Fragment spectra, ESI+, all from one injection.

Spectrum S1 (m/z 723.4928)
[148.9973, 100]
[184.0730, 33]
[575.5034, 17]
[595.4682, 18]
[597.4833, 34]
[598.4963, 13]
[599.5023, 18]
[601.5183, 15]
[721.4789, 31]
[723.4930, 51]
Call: Formula candidates: C36H72N2O10P+ 0.16. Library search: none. RT 603 s.

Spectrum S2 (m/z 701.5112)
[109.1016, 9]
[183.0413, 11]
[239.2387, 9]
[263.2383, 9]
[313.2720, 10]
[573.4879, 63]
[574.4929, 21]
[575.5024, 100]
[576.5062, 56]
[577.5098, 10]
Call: Tentatively 1-palmitoyl-2-linoleoyl-glycero-3-phosphoethanol, CCCCCC=CCC=CCCCCCCCC(=O)OC(COC(=O)CCCCCCCCCCCCCCC)COP(=O)(O)OCC or a related isomer (C39H73O8P, [M+H]+). Likely class: Glycerophospholipids. (p = 0.55). RT 631 s.
Candidates for C39H73O8P [M+H]+, with the chance of each: 1-palmitoyl-2-linoleoyl-glycero-3-phosphoethanol, CCCCCC=CCC=CCCCCCCCC(=O)OC(COC(=O)CCCCCCCCCCCCCCC)COP(=O)(O)OCC: 0.55; CCCCCC=CCC=CCCCCCCCC(=O)OCC(COP(=O)(O)OCC)OC(=O)CCCCCCCCCCCCCCC: 0.13; CCCCCC=CCC=CCCCCCCCC(=O)OC(COC(=O)C(C)CCCCCCCCCCCCC)COP(=O)(O)OCC: 0.03; something else: 0.29
Peak formulas, by exact mass: 109.1016 C8H13+; 183.0413 C5H12O5P+; 313.2720 C19H37O3+; 573.4879 C37H65O4+; 575.5024 C37H67O4+

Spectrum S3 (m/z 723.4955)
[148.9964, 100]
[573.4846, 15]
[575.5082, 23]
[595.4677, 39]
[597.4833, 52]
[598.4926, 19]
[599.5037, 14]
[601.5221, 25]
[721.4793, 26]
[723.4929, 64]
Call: Tentatively CCCCCC=CCC=CCCCCCCCC(=O)OCC(COP(=O)(O)OCC)OC(=O)CCCCCCCCCCCCCCC or a related isomer (C39H73O8P, [M+Na]+). Likely class: Glycerophospholipids. This ion alone may not settle the call. (p = 0.51). RT 633 s.
Peak formulas, by exact mass: 148.9964 C2H7NaO4P+; 598.4926 C37H67NaO4+•; 599.5037 C37H68NaO4+; 723.4929 C39H73NaO8P+ (precursor)

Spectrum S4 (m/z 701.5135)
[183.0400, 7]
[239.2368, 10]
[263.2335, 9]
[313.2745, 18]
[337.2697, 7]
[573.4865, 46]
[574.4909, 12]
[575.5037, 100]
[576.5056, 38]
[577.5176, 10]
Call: Tentatively 1-palmitoyl-2-linoleoyl-glycero-3-phosphoethanol, CCCCCC=CCC=CCCCCCCCC(=O)OC(COC(=O)CCCCCCCCCCCCCCC)COP(=O)(O)OCC or a related isomer (C39H73O8P, [M+H]+). Likely class: Glycerophospholipids. (p = 0.55). RT 633 s.
Candidates for C39H73O8P [M+H]+, with the chance of each: 1-palmitoyl-2-linoleoyl-glycero-3-phosphoethanol, CCCCCC=CCC=CCCCCCCCC(=O)OC(COC(=O)CCCCCCCCCCCCCCC)COP(=O)(O)OCC: 0.55; CCCCCC=CCC=CCCCCCCCC(=O)OCC(COP(=O)(O)OCC)OC(=O)CCCCCCCCCCCCCCC: 0.13; CCCCCC=CCC=CCCCCCCCC(=O)OC(COC(=O)C(C)CCCCCCCCCCCCC)COP(=O)(O)OCC: 0.03; something else: 0.29
Peak formulas, by exact mass: 239.2368 C16H31O+; 313.2745 C19H37O3+; 573.4865 C37H65O4+; 575.5037 C37H67O4+; 577.5176 C37H69O4+

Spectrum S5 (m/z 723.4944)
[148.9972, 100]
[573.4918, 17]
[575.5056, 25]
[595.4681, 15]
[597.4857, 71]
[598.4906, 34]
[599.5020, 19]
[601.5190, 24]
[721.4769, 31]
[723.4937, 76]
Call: Tentatively CCCCCC=CCC=CCCCCCCCC(=O)OCC(COP(=O)(O)OCC)OC(=O)CCCCCCCCCCCCCCC or a related isomer (C39H73O8P, [M+Na]+). Likely class: Glycerophospholipids. (p = 0.53). RT 653 s.
Candidates for C39H73O8P [M+Na]+, with the chance of each: 1-palmitoyl-2-linoleoyl-glycero-3-phosphoethanol, CCCCCC=CCC=CCCCCCCCC(=O)OC(COC(=O)CCCCCCCCCCCCCCC)COP(=O)(O)OCC: 0.30; CCCCCC=CCC=CCCCCCCCC(=O)OCC(COP(=O)(O)OCC)OC(=O)CCCCCCCCCCCCCCC: 0.20; CCCCCC=CCC=CCCCCCCCC(=O)OC(COC(=O)C(C)CCCCCCCCCCCCC)COP(=O)(O)OCC: 0.04; something else: 0.46
Peak formulas, by exact mass: 148.9972 C2H7NaO4P+; 575.5056 C37H67O4+; 599.5020 C37H68NaO4+; 601.5190 C37H70NaO4+; 723.4937 C39H73NaO8P+ (precursor)

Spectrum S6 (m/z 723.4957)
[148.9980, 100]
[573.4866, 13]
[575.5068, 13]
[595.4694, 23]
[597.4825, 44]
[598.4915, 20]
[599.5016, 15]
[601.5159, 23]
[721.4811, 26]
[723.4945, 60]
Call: Tentative composition C41H72O8P+. This scan alone may not settle the call. RT 654 s.

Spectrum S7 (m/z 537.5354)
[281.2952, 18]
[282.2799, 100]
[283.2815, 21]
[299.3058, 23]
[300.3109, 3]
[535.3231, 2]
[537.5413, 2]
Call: Tentatively N-[2-(hexadecanoylamino)ethyl]hexadecanamide, CCCCCCCCCCCCCCCC(=O)NCCNC(=O)CCCCCCCCCCCCCCC or a related isomer (C34H68N2O2, [M+H]+). Likely class: Fatty Acyls. (p = 0.68). RT 720 s.
Candidates for C34H68N2O2 [M+H]+, with the chance of each: N-[2-(hexadecanoylamino)ethyl]hexadecanamide, CCCCCCCCCCCCCCCC(=O)NCCNC(=O)CCCCCCCCCCCCCCC: 0.68; something else: 0.32
Peak formulas, by exact mass: 281.2952 C18H37N2+; 282.2799 C18H36NO+; 299.3058 C18H39N2O+; 537.5413 C34H69N2O2+ (precursor)

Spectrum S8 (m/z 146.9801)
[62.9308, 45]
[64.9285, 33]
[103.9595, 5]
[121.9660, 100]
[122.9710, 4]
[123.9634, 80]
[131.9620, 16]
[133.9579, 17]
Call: Reads as inorganic or metal-containing ion. (p = 0.80). RT 787 s.

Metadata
Instrument: maXis
Run type: blank
Method: C18 RP-UHPLC positive maXis
Study: GFOP - Food - Plate16 fruit/veg
Keywords: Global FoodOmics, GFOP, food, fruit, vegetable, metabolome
